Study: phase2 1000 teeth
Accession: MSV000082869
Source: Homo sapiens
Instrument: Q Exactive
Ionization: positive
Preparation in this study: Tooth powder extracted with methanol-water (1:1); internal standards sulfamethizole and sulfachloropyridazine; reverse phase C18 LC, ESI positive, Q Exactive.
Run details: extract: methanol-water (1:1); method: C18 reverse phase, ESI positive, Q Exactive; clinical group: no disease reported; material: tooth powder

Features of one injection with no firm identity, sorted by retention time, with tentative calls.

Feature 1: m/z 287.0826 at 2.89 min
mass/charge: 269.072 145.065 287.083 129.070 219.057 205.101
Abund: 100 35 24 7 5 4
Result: Losses from the precursor: H2O to 269.072. Ranked ion formulas (unconfirmed): C17H16ClO2+ (score 0.81, explains 100%); C16H16O3P+ (score 0.18, explains 100%). Top candidate: [M+H]+ of C17H15ClO2. If C17H16ClO2+: fragments: 269.072 C17H14ClO+, 219.057 C13H12ClO+, 205.101 C16H13+, 145.065 C10H9O+, 129.070 C10H9+. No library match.

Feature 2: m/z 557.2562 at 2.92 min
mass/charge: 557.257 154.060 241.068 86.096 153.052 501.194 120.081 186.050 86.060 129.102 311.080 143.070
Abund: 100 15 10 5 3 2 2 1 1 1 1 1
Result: Losses from the precursor: C4H8 to 501.194. By mass alone: 143.070 C7H11O3+, 120.081 C8H10N+, 86.096 C5H12N+, 86.060 C4H8NO+. Formula: undetermined. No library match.

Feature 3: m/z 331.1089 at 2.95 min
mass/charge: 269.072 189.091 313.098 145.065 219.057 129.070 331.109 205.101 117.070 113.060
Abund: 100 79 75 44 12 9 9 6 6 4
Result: Best ion formula, uncertain: C17H16FN2O4+. A better scan would help confirm this.
Peak assignments: m/z 331.109 C17H16FN2O4+ (precursor); m/z 313.098 C17H14FN2O3+ (H2O lost); m/z 269.072 C15H10FN2O2+ (C2H6O2 lost); m/z 219.057 C11H8FN2O2+ (C6H8O2 lost); m/z 189.091 C12H13O2+ (C5H3FN2O2 lost); m/z 145.065 C10H9O+ (C7H7FN2O3 lost); m/z 129.070 C10H9+; m/z 117.070 C9H9+

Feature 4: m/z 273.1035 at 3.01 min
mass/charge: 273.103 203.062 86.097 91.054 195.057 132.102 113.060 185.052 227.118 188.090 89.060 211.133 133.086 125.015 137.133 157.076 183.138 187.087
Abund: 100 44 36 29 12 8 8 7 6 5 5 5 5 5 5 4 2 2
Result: Losses from the precursor: C6H6 to 195.057. By mass alone: 91.054 C7H7+, 86.097 C5H12N+. Formula: undetermined. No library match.

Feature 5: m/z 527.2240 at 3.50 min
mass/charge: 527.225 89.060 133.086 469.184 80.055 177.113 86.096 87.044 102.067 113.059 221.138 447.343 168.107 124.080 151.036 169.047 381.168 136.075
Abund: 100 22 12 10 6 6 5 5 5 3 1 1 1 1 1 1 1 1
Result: By mass alone: 133.086 C6H13O3+, 89.060 C4H9O2+, 87.044 C4H7O2+, 86.096 C5H12N+. Formula: undetermined. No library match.

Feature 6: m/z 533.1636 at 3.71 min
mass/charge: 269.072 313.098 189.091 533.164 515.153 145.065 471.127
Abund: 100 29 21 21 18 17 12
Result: Losses from the precursor: H2O to 515.153. Ranked ion formulas (unconfirmed): C30H31O5P2+ (score 0.76, explains 100%); C25H26N4NaO8+ (score 0.10, explains 100%). Top candidate: [M+H]+ of C30H30O5P2. If C30H31O5P2+: fragment formulas: 515.153 C30H29O4P2+, 471.127 C28H25O3P2+, 189.091 C12H13O2+, 145.065 C10H9O+. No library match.

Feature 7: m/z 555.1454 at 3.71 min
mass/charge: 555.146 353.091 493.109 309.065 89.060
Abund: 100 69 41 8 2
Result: Ranked ion formulas (unconfirmed): C23H27N2O14+ (score 0.49, explains 100%). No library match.

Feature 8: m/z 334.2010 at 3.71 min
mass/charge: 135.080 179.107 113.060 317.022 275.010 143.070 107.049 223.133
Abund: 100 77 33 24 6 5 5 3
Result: Likely CC(C)(c1ccc(OCCO)cc1)c1ccc(OCCO)cc1 (C19H24O4, [M+NH4]+).
Peak assignments: m/z 179.107 C11H15O2+ (*C(C)(C)c1ccc(OCCO)cc1); m/z 143.070 C7H11O3+ (C12H17NO lost); m/z 135.080 C9H11O+ (C10H17NO3 lost); m/z 113.060 C6H9O2+; m/z 107.049 C7H7O+
Possible structures for C19H24O4 [M+NH4]+ (probability): CC(C)(c1ccc(OCCO)cc1)c1ccc(OCCO)cc1 (76%); none of these (24%)

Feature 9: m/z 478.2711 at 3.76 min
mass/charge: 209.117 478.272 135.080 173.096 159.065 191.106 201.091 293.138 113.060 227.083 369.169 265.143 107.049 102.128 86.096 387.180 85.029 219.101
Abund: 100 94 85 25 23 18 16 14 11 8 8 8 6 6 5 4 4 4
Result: By mass alone: 102.128 C6H16N+, 86.096 C5H12N+. Ranked ion formulas (unconfirmed): C26H41NO5P+ (score 0.25, explains 97%). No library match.

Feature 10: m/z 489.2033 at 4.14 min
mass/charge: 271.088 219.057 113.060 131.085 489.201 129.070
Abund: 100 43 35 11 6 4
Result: Ranked ion formulas (unconfirmed): C26H34O7P+ (score 0.51, explains 100%). Top candidate: [M+H]+ of C26H33O7P. If C26H34O7P+: assigned ions: 131.085 C10H11+, 113.060 C6H9O2+. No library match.

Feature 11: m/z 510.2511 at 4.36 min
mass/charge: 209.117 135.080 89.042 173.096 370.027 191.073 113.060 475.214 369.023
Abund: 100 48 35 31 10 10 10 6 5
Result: Ranked ion formulas (unconfirmed): C26H40NO7S+ (score 0.75, explains 87%). If C26H40NO7S+: fragments: 475.214 C26H35O6S+, 209.117 C12H17O3+, 191.073 C8H15O3S+, 173.096 C12H13O+, 135.080 C9H11O+, 113.060 C6H9O2+, 89.042 C4H9S+. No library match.

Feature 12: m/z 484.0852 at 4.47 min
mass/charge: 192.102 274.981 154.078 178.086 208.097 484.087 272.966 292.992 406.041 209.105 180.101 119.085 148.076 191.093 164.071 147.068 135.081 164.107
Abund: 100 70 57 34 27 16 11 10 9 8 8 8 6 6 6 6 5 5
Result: By mass alone: 135.081 C9H11O+, 119.085 C9H11+. Formula: undetermined. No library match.

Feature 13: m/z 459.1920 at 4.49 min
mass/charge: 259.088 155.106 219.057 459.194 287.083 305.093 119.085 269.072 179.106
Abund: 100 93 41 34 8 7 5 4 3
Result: Ranked ion formulas (unconfirmed): C25H32O6P+ (score 0.54, explains 97%). If C25H32O6P+: peaks explained: 305.093 C16H18O4P+, 287.083 C16H16O3P+, 155.106 C9H15O2+, 119.085 C9H11+. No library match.

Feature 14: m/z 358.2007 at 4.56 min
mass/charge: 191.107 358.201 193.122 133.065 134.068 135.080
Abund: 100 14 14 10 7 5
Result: Likely Bisphenol A diglycidyl ether, CC(C)(c1ccc(OCC2CO2)cc1)c1ccc(OCC2CO2)cc1 (C21H24O4, [M+NH4]+).
Peak assignments: m/z 358.201 C21H28NO4+ (precursor); m/z 193.122 C12H17O2+ (*C(C)(C)c1ccc(OCC2CO2)cc1); m/z 191.107 C12H15O2+ (*C(C)(C)c1ccc(OCC2CO2)cc1); m/z 135.080 C9H11O+; m/z 133.065 C9H9O+
Possible structures for C21H24O4 [M+NH4]+ (probability): Bisphenol A diglycidyl ether, CC(C)(c1ccc(OCC2CO2)cc1)c1ccc(OCC2CO2)cc1 (83%); none of these (17%)

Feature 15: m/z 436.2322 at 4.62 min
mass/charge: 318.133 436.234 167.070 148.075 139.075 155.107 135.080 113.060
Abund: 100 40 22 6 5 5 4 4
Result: Best ion formula, uncertain: C23H34NO7+.
Peak assignments: m/z 436.234 C23H34NO7+ (precursor); m/z 318.133 C17H20NO5+ (C6H14O2 lost); m/z 167.070 C9H11O3+; m/z 155.107 C9H15O2+; m/z 148.075 C9H10NO+; m/z 139.075 C8H11O2+; m/z 135.080 C9H11O+; m/z 113.060 C6H9O2+

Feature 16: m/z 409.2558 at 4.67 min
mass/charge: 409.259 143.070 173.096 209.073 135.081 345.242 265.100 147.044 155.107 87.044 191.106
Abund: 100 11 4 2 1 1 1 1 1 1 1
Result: By mass alone: 155.107 C9H15O2+, 143.070 C7H11O3+, 135.081 C9H11O+, 87.044 C4H7O2+. Ranked ion formulas (unconfirmed): C23H37O6+ (score 0.14, explains 82%). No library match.

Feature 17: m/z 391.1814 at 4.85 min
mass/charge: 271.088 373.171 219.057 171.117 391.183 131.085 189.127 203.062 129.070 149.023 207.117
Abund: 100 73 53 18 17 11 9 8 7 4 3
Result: Losses from the precursor: H2O to 373.171. Ranked ion formulas (unconfirmed): C25H28O2P+ (score 0.51, explains 96%); C26H28ClO+ (score 0.23, explains 94%). If C25H28O2P+: peaks explained: 271.088 C16H16O2P+, 219.057 C12H12O2P+. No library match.

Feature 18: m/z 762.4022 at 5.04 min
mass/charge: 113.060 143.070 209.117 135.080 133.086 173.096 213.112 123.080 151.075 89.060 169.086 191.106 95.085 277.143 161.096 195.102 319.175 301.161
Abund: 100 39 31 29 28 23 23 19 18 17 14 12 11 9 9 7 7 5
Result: By mass alone: 143.070 C7H11O3+, 133.086 C6H13O3+, 123.080 C8H11O+, 113.060 C6H9O2+, 95.085 C7H11+, 89.060 C4H9O2+. Formula: undetermined. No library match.

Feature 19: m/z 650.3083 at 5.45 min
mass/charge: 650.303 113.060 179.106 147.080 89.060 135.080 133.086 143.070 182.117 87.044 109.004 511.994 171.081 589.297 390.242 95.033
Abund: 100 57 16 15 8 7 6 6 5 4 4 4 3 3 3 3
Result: By mass alone: 143.070 C7H11O3+, 133.086 C6H13O3+, 113.060 C6H9O2+, 89.060 C4H9O2+, 87.044 C4H7O2+. Formula: undetermined. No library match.

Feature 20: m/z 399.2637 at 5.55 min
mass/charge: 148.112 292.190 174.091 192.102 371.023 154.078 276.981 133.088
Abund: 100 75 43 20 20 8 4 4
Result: Best ion formula, uncertain: C24H35N2O3+.
Peak assignments: m/z 292.190 C17H26NO3+ (C7H9N lost); m/z 192.102 C11H14NO2+; m/z 174.091 C11H12NO+; m/z 148.112 C10H14N+

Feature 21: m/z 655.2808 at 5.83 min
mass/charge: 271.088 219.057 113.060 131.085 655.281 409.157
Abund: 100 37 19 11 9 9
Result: By mass alone: 131.085 C10H11+. Ranked ion formulas (unconfirmed): C39H44O7P+ (score 0.12, explains 100%). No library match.

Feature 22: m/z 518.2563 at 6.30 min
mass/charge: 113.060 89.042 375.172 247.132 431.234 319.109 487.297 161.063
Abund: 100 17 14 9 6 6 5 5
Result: Ranked ion formulas (unconfirmed): C28H40NO6S+ (score 0.55, explains 93%). Top candidate: [M+H]+ of C28H39NO6S. If C28H40NO6S+: assigned ions: 247.132 C15H19O3+, 161.063 C7H13O2S+, 113.060 C6H9O2+, 89.042 C4H9S+. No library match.

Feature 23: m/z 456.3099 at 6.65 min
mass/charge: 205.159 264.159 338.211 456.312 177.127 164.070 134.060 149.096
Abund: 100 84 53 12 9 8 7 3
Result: C28H42NO4+; most likely C28H41NO4 as [M+H]+. No structure assigned.
Peak assignments: m/z 456.312 C28H42NO4+ (precursor); m/z 338.211 C22H28NO2+ (C6H14O2 lost); m/z 264.159 C15H22NO3+ (C13H20O lost); m/z 205.159 C14H21O+; m/z 177.127 C12H17O+; m/z 164.070 C9H10NO2+; m/z 134.060 C8H8NO+

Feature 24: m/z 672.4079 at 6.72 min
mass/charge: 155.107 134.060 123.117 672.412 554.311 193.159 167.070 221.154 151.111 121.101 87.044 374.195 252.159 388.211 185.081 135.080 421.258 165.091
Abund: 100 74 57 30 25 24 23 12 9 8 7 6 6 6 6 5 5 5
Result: By mass alone: 155.107 C9H15O2+, 123.117 C9H15+, 121.101 C9H13+, 87.044 C4H7O2+. Ranked ion formulas (unconfirmed): C38H58NO9+ (score 0.14, explains 100%). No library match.

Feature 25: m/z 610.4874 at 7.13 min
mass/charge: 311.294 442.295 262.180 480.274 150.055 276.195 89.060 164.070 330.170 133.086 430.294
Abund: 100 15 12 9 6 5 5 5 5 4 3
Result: Ranked ion formulas (unconfirmed): C32H68NO9+ (score 0.21, explains 79%). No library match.

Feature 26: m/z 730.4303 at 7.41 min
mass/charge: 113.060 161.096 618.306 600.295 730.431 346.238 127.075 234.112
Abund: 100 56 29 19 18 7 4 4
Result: Ranked ion formulas (unconfirmed): C44H60NO8+ (score 0.40, explains 100%). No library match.
